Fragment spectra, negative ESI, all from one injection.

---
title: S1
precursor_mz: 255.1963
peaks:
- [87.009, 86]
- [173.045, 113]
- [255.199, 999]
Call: Ion formula probably C15H27O3-. The spectrum may be mixed. Retention 5.4 min. CE 30.

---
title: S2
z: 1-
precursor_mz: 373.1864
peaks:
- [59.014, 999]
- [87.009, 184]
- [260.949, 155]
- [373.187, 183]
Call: Ion formula probably C18H29O8-. Confidence 0.70. Retention 5.4 min. CE 30.
Peak assignments: 373.187 = C18H29O8- precursor | 87.009 = C3H3O3- | 59.014 = C2H3O2-

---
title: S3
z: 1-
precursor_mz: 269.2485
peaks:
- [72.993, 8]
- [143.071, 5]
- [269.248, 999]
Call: Ion formula probably C17H33O2-. A better scan would help confirm this. Retention 5.4 min. CE 30.

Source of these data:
Organism or sample type: Caenorhabditis elegans
Acquired on: Thermo Orbitrap ID-X Tribrid
This injection: medium: NGM plates with OP50, 51 mM NaCl; time: day 1 adult; material: whole worms (day 1 adults); method: negative mode lipidomics, C18; genotype: wild type; chromatography: Reversed phase; Thermo Accucore Vanquish C18+ UHPLC (100 x 2.1mm, 1.5um)
Title: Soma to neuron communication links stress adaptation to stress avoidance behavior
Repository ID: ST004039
